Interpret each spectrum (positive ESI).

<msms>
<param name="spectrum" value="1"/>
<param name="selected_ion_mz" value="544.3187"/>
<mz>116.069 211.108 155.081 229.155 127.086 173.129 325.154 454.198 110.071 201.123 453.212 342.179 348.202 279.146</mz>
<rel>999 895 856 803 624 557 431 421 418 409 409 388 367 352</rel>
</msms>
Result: Small ions: 116.069 C5H10NO2+. Formula: undetermined. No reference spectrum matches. Observed at 5.4 min.

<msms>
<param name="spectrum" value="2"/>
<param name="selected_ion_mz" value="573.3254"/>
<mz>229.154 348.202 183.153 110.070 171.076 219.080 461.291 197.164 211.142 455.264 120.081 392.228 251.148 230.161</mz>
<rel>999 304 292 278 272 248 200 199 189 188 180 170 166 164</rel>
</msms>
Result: Tentative composition C25H45N6O9+. Observed at 5.5 min.

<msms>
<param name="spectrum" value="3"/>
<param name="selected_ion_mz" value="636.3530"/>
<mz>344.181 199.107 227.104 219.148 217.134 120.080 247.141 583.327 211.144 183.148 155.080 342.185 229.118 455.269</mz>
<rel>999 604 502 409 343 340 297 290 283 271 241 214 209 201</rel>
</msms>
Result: Formula: undetermined. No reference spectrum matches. Observed at 5.6 min.

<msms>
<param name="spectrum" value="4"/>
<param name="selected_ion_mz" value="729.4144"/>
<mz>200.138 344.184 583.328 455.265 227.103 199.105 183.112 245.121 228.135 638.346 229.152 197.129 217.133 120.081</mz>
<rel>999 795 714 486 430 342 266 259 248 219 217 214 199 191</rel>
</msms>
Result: Neutral losses: C3H9NO2 to 638.346. Small ions: 120.081 C8H10N+. Possible markers: 120.081 (phenylalanine immonium). Formula: undetermined. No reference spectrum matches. Observed at 5.7 min.

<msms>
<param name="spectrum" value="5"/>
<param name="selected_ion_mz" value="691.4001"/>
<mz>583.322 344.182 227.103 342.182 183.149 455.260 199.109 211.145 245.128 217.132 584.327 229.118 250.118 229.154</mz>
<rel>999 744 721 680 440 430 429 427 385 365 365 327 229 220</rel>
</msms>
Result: Formula: undetermined. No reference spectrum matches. Observed at 5.8 min.

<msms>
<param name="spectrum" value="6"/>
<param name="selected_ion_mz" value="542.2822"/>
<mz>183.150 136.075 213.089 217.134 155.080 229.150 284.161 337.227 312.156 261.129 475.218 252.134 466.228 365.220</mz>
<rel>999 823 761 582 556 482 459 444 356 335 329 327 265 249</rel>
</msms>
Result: Formula: undetermined. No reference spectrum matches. Observed at 5.9 min.

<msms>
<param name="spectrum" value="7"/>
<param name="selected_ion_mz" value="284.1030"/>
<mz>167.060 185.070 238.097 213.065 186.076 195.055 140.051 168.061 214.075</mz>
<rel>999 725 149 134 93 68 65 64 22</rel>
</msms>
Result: Neutral losses: CH2O2 to 238.097. Tentatively 2-(9H-pyrido[3,4-b]indole-3-carbonylamino)propanoic acid, CC(NC(=O)c1cc2c(cn1)[nH]c1ccccc12)C(=O)O (C15H13N3O3, [M+H]+). Likely class: Indoles and derivatives. Observed at 5.9 min.
Ranked candidates for C15H13N3O3 [M+H]+: 2-(9H-pyrido[3,4-b]indole-3-carbonylamino)propanoic acid, CC(NC(=O)c1cc2c(cn1)[nH]c1ccccc12)C(=O)O: 0.51; CC(NC(=O)c1nccc2c1[nH]c1ccccc12)C(=O)O (in silico): 0.08; none of these: 0.41

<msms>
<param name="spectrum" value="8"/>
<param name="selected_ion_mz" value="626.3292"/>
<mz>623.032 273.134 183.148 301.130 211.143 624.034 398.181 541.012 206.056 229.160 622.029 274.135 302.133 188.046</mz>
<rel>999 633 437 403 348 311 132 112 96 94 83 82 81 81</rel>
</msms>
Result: Ion C31H44N7O7+, likely [M+H]+ of C31H43N7O7; structure open. Observed at 6.0 min.

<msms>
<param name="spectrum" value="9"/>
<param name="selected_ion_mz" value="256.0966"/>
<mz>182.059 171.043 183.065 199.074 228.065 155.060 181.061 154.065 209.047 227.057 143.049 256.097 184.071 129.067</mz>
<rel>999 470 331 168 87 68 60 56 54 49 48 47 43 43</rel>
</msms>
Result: Ion C15H14NO3+, likely [M+H]+ of C15H13NO3; structure open. Observed at 6.0 min.

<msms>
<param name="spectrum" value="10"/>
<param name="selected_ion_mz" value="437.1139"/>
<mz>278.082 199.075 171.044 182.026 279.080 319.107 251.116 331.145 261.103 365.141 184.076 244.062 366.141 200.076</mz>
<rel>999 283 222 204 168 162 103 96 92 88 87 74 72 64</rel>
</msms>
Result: Ion formula C21H22N2NaO5S+; adduct and structure open. A better scan would help confirm this. Observed at 6.1 min.

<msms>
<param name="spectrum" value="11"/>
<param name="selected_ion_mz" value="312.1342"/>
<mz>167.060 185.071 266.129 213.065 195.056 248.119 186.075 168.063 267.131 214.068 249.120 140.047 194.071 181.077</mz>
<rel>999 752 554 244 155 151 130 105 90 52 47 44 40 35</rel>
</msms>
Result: Neutral losses: CH2O2 to 266.129, CH2O2 + H2O to 248.119. Tentatively CC(C)C(NC(=O)c1cc2c(cn1)[nH]c1ccccc12)C(=O)O (C17H17N3O3, [M+H]+). Observed at 6.1 min.
Ranked candidates for C17H17N3O3 [M+H]+: CC(C)C(NC(=O)c1cc2c(cn1)[nH]c1ccccc12)C(=O)O: 0.58; CC(C)C(NC(=O)c1nccc2c1[nH]c1ccccc12)C(=O)O (in silico): 0.05; none of these: 0.37

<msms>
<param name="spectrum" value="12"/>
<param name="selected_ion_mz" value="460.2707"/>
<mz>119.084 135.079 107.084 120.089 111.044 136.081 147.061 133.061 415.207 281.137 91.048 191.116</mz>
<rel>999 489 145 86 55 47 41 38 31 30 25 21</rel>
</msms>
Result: Ion formula C26H38NO6+; adduct and structure open. A better scan would help confirm this. Observed at 6.2 min.

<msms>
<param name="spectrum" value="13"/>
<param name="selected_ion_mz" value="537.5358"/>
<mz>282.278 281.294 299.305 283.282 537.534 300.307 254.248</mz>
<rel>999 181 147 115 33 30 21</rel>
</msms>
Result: Tentatively N-[2-(hexadecanoylamino)ethyl]hexadecanamide, CCCCCCCCCCCCCCCC(=O)NCCNC(=O)CCCCCCCCCCCCCCC or a related isomer (C34H68N2O2, [M+H]+). Likely class: Fatty Acyls. Observed at 6.4 min.
Ranked candidates for C34H68N2O2 [M+H]+: N-[2-(hexadecanoylamino)ethyl]hexadecanamide, CCCCCCCCCCCCCCCC(=O)NCCNC(=O)CCCCCCCCCCCCCCC: 0.68; none of these: 0.32

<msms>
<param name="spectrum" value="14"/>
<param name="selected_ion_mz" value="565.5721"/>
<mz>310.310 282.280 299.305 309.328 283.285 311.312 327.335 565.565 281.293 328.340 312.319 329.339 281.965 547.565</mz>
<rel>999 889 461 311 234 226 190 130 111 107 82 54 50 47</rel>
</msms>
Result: Likely N-[2-(hexadecanoylamino)ethyl]octadecanamide, CCCCCCCCCCCCCCCCCC(=O)NCCNC(=O)CCCCCCCCCCCCCCC or a close isomer (C36H72N2O2, [M+H]+). Observed at 6.5 min.
Ranked candidates for C36H72N2O2 [M+H]+: N-[2-(hexadecanoylamino)ethyl]octadecanamide, CCCCCCCCCCCCCCCCCC(=O)NCCNC(=O)CCCCCCCCCCCCCCC: 0.72; none of these: 0.28

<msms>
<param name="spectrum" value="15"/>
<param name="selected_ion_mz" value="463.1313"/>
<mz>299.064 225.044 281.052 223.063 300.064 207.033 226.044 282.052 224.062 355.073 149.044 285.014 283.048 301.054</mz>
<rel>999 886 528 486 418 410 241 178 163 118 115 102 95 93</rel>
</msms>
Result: Formula: undetermined. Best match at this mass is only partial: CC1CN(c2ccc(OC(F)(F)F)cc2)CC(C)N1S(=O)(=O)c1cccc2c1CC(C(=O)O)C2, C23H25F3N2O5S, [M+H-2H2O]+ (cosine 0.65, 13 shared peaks). Observed at 6.5 min.

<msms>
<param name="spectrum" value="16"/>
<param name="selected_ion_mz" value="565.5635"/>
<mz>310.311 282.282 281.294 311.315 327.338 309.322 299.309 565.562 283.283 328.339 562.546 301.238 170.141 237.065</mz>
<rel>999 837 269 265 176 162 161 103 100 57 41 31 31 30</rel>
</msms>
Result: Likely N-[2-(hexadecanoylamino)ethyl]octadecanamide, CCCCCCCCCCCCCCCCCC(=O)NCCNC(=O)CCCCCCCCCCCCCCC or a close isomer (C36H72N2O2, [M+H]+). Observed at 6.6 min.

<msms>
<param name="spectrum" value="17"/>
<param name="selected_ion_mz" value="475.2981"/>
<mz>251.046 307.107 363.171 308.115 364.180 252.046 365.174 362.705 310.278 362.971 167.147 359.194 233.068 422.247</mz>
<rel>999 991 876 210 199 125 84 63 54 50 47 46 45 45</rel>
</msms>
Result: Ion C28H44O4P+, likely [M+H]+ of C28H43O4P; structure open. Likely class: Organic phosphoric acids and derivatives. Observed at 6.7 min.
Ranked candidates for C28H43O4P [M+H]+: bis(2,4-ditert-butylphenyl) hydrogen phosphate, CC(C)(C)c1ccc(OP(=O)(O)Oc2ccc(C(C)(C)C)cc2C(C)(C)C)c(C(C)(C)C)c1: 0.30; bis(2,6-ditert-butylphenyl) hydrogen phosphate, CC(C)(C)c1cccc(C(C)(C)C)c1OP(=O)(O)Oc1c(C(C)(C)C)cccc1C(C)(C)C: 0.07; CC(C)(C)CC(C)(C)c1ccc(OP(=O)(O)Oc2ccc(C(C)(C)CC(C)(C)C)cc2)cc1: 0.04; bis(3,5-ditert-butylphenyl) hydrogen phosphate, CC(C)(C)c1cc(OP(=O)(O)Oc2cc(C(C)(C)C)cc(C(C)(C)C)c2)cc(C(C)(C)C)c1: 0.03; none of these: 0.56

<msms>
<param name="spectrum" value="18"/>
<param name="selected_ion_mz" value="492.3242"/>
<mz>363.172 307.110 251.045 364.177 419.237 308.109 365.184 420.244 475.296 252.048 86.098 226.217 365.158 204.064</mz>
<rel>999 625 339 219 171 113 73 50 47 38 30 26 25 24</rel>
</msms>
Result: Tentatively bis(2,4-ditert-butylphenyl) hydrogen phosphate, CC(C)(C)c1ccc(OP(=O)(O)Oc2ccc(C(C)(C)C)cc2C(C)(C)C)c(C(C)(C)C)c1 (C28H43O4P, [M+NH4]+). Likely class: Organic phosphoric acids and derivatives. Observed at 6.7 min.
Ranked candidates for C28H43O4P [M+NH4]+: bis(2,4-ditert-butylphenyl) hydrogen phosphate, CC(C)(C)c1ccc(OP(=O)(O)Oc2ccc(C(C)(C)C)cc2C(C)(C)C)c(C(C)(C)C)c1: 0.63; bis(2,6-ditert-butylphenyl) hydrogen phosphate, CC(C)(C)c1cccc(C(C)(C)C)c1OP(=O)(O)Oc1c(C(C)(C)C)cccc1C(C)(C)C: 0.04; bis(3,5-ditert-butylphenyl) hydrogen phosphate, CC(C)(C)c1cc(OP(=O)(O)Oc2cc(C(C)(C)C)cc(C(C)(C)C)c2)cc(C(C)(C)C)c1: 0.03; none of these: 0.30

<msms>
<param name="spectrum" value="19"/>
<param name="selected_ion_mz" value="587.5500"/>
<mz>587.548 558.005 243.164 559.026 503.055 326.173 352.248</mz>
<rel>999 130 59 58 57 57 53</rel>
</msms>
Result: Ion formula C36H72N2NaO2+; adduct and structure open. Another ion of the same compound would help confirm this. Observed at 6.8 min.

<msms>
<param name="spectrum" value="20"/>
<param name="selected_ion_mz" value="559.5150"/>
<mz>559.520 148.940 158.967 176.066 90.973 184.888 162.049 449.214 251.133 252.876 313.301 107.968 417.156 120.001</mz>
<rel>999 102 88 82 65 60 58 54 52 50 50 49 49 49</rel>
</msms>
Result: Tentative composition C34H68N2NaO2+. Another ion of the same compound would help confirm this. Observed at 7.0 min.

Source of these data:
Sample origin: Staphylococcus aureus
Acquired on: impact
Time: 3.75 h
Method: positive polarity, MS2
Medium: CA-MHB
Strain: D712
Data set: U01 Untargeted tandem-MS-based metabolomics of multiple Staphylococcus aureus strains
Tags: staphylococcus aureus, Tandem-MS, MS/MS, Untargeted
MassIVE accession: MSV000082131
